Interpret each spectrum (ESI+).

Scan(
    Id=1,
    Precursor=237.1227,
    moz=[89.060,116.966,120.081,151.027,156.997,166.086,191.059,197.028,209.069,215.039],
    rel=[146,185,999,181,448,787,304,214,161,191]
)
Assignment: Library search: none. No confident formula. Low-mass fragments fit 120.081 C8H10N+, 89.060 C4H9O2+. RT = 8.6 min

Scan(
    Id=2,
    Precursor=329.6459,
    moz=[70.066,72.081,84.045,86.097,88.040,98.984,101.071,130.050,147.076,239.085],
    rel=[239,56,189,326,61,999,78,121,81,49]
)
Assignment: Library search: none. No confident formula. Low-mass fragments fit 101.071 C4H9N2O+, 88.040 C3H6NO2+, 86.097 C5H12N+, 84.045 C4H6NO+, 72.081 C4H10N+, 70.066 C4H8N+. RT = 8.6 min

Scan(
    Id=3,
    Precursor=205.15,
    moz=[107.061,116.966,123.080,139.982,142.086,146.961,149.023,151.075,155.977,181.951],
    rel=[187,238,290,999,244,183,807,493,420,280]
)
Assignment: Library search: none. No confident formula. RT = 8.3 min

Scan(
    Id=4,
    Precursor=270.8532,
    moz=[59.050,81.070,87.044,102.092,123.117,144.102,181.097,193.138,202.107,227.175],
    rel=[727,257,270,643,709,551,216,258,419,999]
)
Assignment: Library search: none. No confident formula. Low-mass fragments fit 59.050 C3H7O+. RT = 8.6 min

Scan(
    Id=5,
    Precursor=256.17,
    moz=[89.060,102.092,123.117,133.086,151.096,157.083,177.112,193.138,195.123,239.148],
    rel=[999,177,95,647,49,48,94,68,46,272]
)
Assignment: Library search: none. No confident formula. Low-mass fragments fit 123.117 C9H15+. RT = 8.4 min

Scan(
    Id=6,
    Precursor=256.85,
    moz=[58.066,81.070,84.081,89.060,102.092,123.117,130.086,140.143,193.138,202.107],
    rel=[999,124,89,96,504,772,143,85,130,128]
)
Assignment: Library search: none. No confident formula. RT = 8.2 min

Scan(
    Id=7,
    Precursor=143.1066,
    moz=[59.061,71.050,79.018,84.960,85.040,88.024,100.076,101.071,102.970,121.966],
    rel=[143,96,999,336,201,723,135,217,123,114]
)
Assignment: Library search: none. No confident formula. Low-mass fragments fit 101.071 C4H9N2O+, 100.076 C5H10NO+, 85.040 C3H5N2O+, 71.050 C4H7O+. RT = 8.7 min

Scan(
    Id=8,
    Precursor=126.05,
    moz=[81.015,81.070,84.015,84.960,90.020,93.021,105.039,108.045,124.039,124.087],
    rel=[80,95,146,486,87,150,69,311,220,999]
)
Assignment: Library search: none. No confident formula. Low-mass fragments fit 81.070 C6H9+. RT = 8.6 min

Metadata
Sample origin: Nostoc punctiforme
Mass spectrometer: Q Exactive
Preparation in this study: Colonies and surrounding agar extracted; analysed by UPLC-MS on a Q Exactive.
Study design: Nostoc punctiforme wild type and a pks2 knockout mutant were grown on nitrogen-replete (BG11) and nitrogen-free (BG110) agar. Colonies and surrounding agar were extracted to compare metabolite profiles between mutant and wild type.
Extract: colony and surrounding agar
Genotype: wild type
Strain: ATCC 29133 (PCC 73102)
Medium: BG11 agar (with nitrogen)
Data set: Nostoc punctiforme ATCC 29133
